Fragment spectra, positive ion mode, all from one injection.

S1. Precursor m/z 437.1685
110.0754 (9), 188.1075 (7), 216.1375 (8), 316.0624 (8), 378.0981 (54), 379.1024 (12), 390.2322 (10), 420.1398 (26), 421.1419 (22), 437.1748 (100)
Ion formula probably C24H25N2O6+. This scan alone may not settle the call. Eluted at 192 s.

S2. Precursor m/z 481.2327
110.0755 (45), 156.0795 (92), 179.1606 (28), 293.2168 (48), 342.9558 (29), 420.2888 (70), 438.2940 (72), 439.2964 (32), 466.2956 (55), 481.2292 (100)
Ion formula probably C25H34N2NaO6+. This ion alone may not settle the call. Much of the strong signal is not assigned to this ion. Eluted at 198 s.

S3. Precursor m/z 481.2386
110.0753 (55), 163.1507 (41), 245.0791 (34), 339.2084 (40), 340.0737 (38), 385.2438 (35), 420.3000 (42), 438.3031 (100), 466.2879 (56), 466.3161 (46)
No confident match or formula. Eluted at 199 s.

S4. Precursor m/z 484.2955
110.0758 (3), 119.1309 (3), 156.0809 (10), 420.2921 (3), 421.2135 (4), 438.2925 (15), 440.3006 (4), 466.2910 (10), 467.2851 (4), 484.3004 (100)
Mass differences fit CH2O2 to 438.2925. Eluted at 199 s.

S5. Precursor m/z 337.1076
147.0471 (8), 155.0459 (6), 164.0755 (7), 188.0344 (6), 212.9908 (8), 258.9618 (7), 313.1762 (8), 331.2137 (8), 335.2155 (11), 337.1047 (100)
Ion formula probably C18H18NaO5+. This ion alone may not settle the call. Eluted at 201 s.

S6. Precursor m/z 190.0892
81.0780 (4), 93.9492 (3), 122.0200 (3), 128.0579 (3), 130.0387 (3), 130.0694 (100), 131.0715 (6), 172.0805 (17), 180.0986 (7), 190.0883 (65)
C8H16NO2S+; most likely C8H15NO2S as [M+H]+. No structure assigned. This scan alone may not settle the call. Confidence 0.77. Eluted at 202 s.
Peaks:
130.0694 C6H12NS+ (loss of C2H4O2)
172.0805 C8H14NOS+ (loss of H2O)
190.0883 C8H16NO2S+ precursor

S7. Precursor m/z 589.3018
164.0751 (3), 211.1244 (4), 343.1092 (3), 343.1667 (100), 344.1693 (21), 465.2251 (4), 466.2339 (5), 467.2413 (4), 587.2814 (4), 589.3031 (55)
Tentatively C=CC1=C(C)C(CC2=NC(=Cc3[nH]c(CC4NC(=O)C(C)=C4CC)c(C)c3CCC(=O)O)C(CCC(=O)O)=C2C)NC1=O (C33H40N4O6, [M+H]+). Confidence 0.59. Eluted at 217 s.
Peaks:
211.1244 C14H15N2+
466.2339 C26H32N3O5+
589.3031 C33H41N4O6+ precursor
Candidates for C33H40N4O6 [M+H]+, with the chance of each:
C=CC1=C(C)C(CC2=NC(=Cc3[nH]c(CC4NC(=O)C(C)=C4CC)c(C)c3CCC(=O)O)C(CCC(=O)O)=C2C)NC1=O: 0.59
none of these: 0.41

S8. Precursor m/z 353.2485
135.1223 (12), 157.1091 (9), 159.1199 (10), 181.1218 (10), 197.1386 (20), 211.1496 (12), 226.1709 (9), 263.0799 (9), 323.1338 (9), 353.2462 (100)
Ion formula probably C24H33O2+. This scan alone may not settle the call. Eluted at 217 s.

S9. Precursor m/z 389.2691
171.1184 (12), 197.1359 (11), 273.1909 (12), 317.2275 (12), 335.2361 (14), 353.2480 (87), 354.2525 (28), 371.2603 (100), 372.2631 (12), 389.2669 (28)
Composition C24H37O4+; not identified further. This scan alone may not settle the call. Confidence 0.98. Eluted at 218 s.
Peaks:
317.2275 C24H29+ (loss of H8O4)
335.2361 C24H31O+ (loss of 3 H2O)
353.2480 C24H33O2+ (loss of 2 H2O)
371.2603 C24H35O3+ (loss of H2O)
389.2669 C24H37O4+ precursor
Candidates, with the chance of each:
3,12-Diketocholanic acid, CC(CCC(=O)O)C1CCC2C3CCC4CC(=O)CCC4(C)C3CC(=O)C12C as [M+H]+: 0.24
7alpha-hydroxy-3-oxochol-4-en-24-oate, CC(CCC(=O)O)C1CCC2C3C(O)CC4=CC(=O)CCC4(C)C3CCC12C as [M+H]+: 0.03
3beta,7alpha,12alpha-Trihydroxychol-5-en-24-oic Acid, CC(CCC(=O)O)C1CCC2C3C(O)C=C4CC(O)CCC4(C)C3CC(O)C12C as [M+H-H2O]+: 0.03
none of these: 0.70

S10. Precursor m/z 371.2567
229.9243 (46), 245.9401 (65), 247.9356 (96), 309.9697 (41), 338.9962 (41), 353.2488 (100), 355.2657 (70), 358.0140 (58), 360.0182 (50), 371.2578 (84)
Composition C24H35O3+; not identified further. This scan alone may not settle the call. Much of the strong signal is not assigned to this ion. Eluted at 219 s.

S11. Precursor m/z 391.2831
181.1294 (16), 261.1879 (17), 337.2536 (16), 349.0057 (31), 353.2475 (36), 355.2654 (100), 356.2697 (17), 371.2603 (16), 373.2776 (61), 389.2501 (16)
Composition C24H39O4+; not identified further. Eluted at 219 s.

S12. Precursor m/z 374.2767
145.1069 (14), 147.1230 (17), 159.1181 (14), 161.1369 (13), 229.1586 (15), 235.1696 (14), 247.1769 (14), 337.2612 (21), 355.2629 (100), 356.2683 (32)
Not annotated. Eluted at 220 s.

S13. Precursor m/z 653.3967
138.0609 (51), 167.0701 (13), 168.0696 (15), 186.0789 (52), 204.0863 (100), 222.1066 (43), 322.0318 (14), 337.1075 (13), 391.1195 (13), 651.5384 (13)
Ion formula probably C34H57N2O10+. This scan alone may not settle the call. Confidence 0.77. Eluted at 222 s.
Peaks:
167.0701 C9H11O3+
204.0863 C8H14NO5+
337.1075 C20H17O5+
Candidates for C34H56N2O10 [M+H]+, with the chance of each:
CC(=O)NC1C(OC2CC3CC(O)CCC3(C)C3CCC4(C)C(C(C)CCC(=O)NCC(=O)O)CCC4C23)OC(CO)C(O)C1O: 0.25
CC(=O)NC1C(OC2CCC3(C)C(C2)CC(O)C2C3CCC3(C)C(C(C)CCC(=O)NCC(=O)O)CCC23)OC(CO)C(O)C1O: 0.25
CC(=O)NC1C(OC2CCC3(C)C(CCC4C3CC(O)C3(C)C(C(C)CCC(=O)NCC(=O)O)CCC43)C2)OC(CO)C(O)C1O: 0.07
none of these: 0.43

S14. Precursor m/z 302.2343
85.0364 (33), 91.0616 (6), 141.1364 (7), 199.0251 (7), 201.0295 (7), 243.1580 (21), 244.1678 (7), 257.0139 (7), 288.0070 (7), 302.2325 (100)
Ion formula probably C16H32NO4+. This scan alone may not settle the call. Eluted at 225 s.

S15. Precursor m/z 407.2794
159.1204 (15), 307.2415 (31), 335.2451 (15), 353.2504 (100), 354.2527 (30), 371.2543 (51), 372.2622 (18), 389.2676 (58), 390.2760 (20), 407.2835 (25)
C24H39O5+; most likely C24H38O5 as [M+H]+. No structure assigned. Confidence 1.00. Eluted at 226 s.
Peaks:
307.2415 C23H31+
353.2504 C24H33O2+ (loss of 3 H2O)
389.2676 C24H37O4+ (loss of H2O)
407.2835 C24H39O5+ precursor
Candidates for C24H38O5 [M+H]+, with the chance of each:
3-alpha-7-beta-12-keto, CC(CCC(=O)O)C1CCC2C3C(O)CC4CC(O)CCC4(C)C3CC(=O)C12C: 0.15
3alpha,12beta-Dihydroxy-11-oxo-5beta-cholan-24-oic Acid, CC(CCC(=O)O)C1CCC2C3CCC4CC(O)CCC4(C)C3C(=O)C(O)C12C: 0.09
3alpha,9alpha-Dihydroxy-11-oxo-5beta-cholan-24-oic Acid, CC(CCC(=O)O)C1CCC2C3CCC4CC(O)CCC4(C)C3(O)C(=O)CC12C: 0.08
CC(CCC(=O)O)C1CCC2C3C(=O)C(O)C4CC(O)CCC4(C)C3CCC12C: 0.08
CC(CCC(=O)O)C1CCC2C3C(O)CC4CC(O)CCC4(C)C3C(=O)CC12C: 0.06
none of these: 0.54

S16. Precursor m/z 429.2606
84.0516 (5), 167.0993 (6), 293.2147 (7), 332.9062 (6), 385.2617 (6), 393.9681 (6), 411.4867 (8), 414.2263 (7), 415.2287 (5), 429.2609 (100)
Composition C24H38NaO5+; not identified further. This ion alone may not settle the call. Eluted at 227 s.

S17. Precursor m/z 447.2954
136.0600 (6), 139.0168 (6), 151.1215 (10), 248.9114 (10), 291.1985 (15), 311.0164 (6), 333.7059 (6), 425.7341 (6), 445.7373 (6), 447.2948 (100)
Ion formula probably C21H44NaO8+. This ion alone may not settle the call. Eluted at 235 s.

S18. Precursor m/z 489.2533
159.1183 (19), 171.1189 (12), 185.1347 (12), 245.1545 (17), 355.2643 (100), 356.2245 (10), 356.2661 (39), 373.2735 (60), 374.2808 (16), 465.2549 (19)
Composition C24H41O8S+; not identified further. This scan alone may not settle the call. Eluted at 242 s.

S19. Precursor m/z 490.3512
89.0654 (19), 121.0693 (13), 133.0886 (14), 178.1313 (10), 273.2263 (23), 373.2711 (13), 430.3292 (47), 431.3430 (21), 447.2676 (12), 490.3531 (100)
Composition C29H48NO5+; not identified further. This scan alone may not settle the call. Eluted at 244 s.

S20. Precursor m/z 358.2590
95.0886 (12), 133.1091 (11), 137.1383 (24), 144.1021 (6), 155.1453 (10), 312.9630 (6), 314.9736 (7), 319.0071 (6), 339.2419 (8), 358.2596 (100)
Ion formula probably C19H36NO5+. This scan alone may not settle the call. Eluted at 244 s.

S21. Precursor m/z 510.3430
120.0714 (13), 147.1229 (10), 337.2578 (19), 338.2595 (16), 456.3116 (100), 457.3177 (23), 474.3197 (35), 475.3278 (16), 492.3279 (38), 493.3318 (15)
C28H48NO7+; most likely C28H47NO7 as [M+H]+. No structure assigned. Confidence 0.72. Eluted at 248 s.
Peaks:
337.2578 C17H37O6+
456.3116 C28H42NO4+ (loss of 3 H2O)
474.3197 C28H44NO5+ (loss of 2 H2O)

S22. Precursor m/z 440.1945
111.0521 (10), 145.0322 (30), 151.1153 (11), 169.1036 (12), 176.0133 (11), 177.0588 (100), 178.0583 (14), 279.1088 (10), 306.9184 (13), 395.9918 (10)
Ion formula probably C21H30NO9+. This scan alone may not settle the call. Confidence 0.60. Eluted at 249 s.
Peaks:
279.1088 C11H19O8+

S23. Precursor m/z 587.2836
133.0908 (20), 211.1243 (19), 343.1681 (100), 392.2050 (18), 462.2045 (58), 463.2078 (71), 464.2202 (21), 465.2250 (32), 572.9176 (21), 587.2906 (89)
C33H39N4O6+; most likely C33H38N4O6 as [M+H]+. No structure assigned. This scan alone may not settle the call. Confidence 0.88. Eluted at 249 s.
Peaks:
211.1243 C14H15N2+
392.2050 C21H30NO6+
587.2906 C33H39N4O6+ precursor
Candidates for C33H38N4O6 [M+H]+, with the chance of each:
C=CC1=C(C)C(Cc2[nH]c(C=c3[nH]c(=CC4=NC(=O)C(C)C4=CC)c(C)c3CCC(=O)O)c(CCC(=O)O)c2C)NC1=O: 0.38
none of these: 0.62

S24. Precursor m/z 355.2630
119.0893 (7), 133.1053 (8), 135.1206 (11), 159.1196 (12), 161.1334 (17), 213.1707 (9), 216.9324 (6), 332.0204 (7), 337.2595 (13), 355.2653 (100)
Ion formula probably C24H35O2+. Eluted at 251 s.

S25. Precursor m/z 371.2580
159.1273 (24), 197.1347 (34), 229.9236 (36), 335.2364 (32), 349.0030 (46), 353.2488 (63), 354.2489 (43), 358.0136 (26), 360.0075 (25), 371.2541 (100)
Mass differences fit H2O to 353.2488, 2 H2O to 335.2364. Eluted at 253 s.

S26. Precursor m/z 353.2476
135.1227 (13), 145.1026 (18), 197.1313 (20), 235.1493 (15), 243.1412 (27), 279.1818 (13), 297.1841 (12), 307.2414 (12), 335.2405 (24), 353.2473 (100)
Ion formula probably C24H33O2+. Eluted at 255 s.

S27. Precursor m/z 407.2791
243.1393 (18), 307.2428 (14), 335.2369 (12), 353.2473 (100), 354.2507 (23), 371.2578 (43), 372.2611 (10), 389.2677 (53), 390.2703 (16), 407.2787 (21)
Tentatively 3-alpha-7-beta-12-keto, CC(CCC(=O)O)C1CCC2C3C(O)CC4CC(O)CCC4(C)C3CC(=O)C12C (C24H38O5, [M+H]+). Confidence 0.57. Eluted at 256 s.
Peaks:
307.2428 C23H31+
335.2369 C24H31O+ (loss of H8O4)
353.2473 C24H33O2+ (loss of 3 H2O)
371.2578 C24H35O3+ (loss of 2 H2O)
389.2677 C24H37O4+ (loss of H2O)
407.2787 C24H39O5+ precursor
Candidates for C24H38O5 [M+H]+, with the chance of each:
3-alpha-7-beta-12-keto, CC(CCC(=O)O)C1CCC2C3C(O)CC4CC(O)CCC4(C)C3CC(=O)C12C: 0.57
3alpha,12beta-Dihydroxy-11-oxo-5beta-cholan-24-oic Acid, CC(CCC(=O)O)C1CCC2C3CCC4CC(O)CCC4(C)C3C(=O)C(O)C12C: 0.05
CC(CCC(=O)O)C1CC(=O)C2C3CCC4CC(O)CCC4(C)C3CC(O)C12C: 0.04
none of these: 0.34

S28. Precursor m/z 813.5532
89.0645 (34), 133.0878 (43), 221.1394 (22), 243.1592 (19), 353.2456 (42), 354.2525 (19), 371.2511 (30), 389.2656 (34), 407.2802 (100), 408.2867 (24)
Composition C48H77O10+; not identified further. This scan alone may not settle the call. Eluted at 256 s.

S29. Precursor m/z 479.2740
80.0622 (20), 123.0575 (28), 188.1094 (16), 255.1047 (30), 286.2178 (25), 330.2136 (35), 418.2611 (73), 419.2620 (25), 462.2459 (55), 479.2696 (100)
Mass differences fit NH3 to 462.2459. Candidate ion formulas, none certain: C29H39N2O2S+ (71% of fragment height). Eluted at 258 s.

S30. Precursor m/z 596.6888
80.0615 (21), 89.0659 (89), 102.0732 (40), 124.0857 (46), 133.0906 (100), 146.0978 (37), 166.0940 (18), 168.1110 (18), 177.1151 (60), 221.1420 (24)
No confident match or formula. Eluted at 259 s.

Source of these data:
Sample origin: Homo sapiens
Mass spectrometer: impact
Preparation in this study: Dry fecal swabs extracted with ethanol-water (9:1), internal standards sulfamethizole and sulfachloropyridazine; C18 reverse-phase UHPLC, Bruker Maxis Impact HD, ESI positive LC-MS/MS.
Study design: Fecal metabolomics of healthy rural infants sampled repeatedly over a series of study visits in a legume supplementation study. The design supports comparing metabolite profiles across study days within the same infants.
Clinical group: healthy
Extract: ethanol-water (9:1)
Time: day 18
Material: feces
Method: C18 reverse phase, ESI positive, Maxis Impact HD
Study: Malawi Legume Study
